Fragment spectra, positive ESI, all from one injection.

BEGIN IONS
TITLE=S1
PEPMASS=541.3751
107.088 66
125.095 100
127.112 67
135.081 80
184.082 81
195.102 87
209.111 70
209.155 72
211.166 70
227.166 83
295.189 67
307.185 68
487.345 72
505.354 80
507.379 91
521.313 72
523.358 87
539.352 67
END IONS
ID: Best ion formula, uncertain: C30H53O8+. Some main peaks are unassigned, so the spectrum may be mixed. Retention 5.0 min.

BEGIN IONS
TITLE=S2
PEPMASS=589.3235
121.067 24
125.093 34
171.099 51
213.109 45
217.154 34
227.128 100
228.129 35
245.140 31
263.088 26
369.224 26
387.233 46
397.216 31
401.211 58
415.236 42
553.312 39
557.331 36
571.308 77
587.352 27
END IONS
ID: Ion formula C29H49O12+; adduct and structure open. A better scan would help confirm this. Some main peaks are unassigned, so the spectrum may be mixed. Retention 5.3 min.

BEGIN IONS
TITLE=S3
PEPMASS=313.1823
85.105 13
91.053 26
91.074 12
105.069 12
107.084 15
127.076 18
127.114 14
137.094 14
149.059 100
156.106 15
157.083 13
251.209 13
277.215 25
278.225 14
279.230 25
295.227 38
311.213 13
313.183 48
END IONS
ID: Fragments with one fitting formula: 91.074 C4H11O2+. Retention 5.3 min.

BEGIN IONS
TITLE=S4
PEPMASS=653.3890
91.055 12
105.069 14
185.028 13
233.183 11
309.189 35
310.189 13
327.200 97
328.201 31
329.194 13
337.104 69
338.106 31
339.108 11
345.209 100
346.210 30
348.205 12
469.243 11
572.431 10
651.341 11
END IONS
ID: Best ion formula, uncertain: C35H57O11+. (p = 0.59). Retention 5.5 min.
Annotated peaks: 469.243: C24H37O9+ (C11H20O2 lost); 345.209: C21H29O4+; 329.194: C17H29O6+; 327.200: C14H31O8+; 309.189: C14H29O7+; 185.028: C4H9O8+; 105.069: C8H9+; 91.055: C7H7+

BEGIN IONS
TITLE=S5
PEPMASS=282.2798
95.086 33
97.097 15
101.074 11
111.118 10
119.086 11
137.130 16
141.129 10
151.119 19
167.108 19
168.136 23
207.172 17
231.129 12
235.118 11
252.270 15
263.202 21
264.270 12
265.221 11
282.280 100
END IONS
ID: Best ion formula, uncertain: C18H36NO+. Retention 5.8 min.

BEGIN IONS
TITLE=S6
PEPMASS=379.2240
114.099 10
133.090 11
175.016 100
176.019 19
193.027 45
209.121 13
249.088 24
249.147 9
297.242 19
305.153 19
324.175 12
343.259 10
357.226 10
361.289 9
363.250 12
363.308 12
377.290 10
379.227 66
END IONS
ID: Unknown. Retention 5.9 min.

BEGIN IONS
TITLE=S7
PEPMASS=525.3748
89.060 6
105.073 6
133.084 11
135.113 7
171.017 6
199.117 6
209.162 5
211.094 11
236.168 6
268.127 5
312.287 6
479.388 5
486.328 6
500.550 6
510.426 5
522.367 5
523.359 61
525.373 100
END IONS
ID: Fragments with one fitting formula: 89.060 C4H9O2+. Retention 7.9 min.

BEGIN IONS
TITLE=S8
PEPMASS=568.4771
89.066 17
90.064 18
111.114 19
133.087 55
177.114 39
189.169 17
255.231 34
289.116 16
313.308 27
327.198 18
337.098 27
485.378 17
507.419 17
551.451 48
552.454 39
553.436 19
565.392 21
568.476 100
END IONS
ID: Losses from the precursor: NH3 to 551.451. Tentative formulas, best first: C37H62NO3+ (score 0.18, explains 56%). Retention 8.1 min.

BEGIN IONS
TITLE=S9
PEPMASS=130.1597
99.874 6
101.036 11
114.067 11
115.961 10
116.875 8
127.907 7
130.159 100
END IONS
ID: Ion formula C8H20N+; adduct and structure open. A better scan would help confirm this. Retention 9.9 min.

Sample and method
Source: Homo sapiens
Instrument: maXis (Bruker Daltonics maXis series)
Preparation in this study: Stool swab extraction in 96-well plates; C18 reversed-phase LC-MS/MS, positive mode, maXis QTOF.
Sample metadata: material: human stool
Data set: High/Low Biomass Swab/Extraction Study - C18-LC-MS/MS - Positive polarity
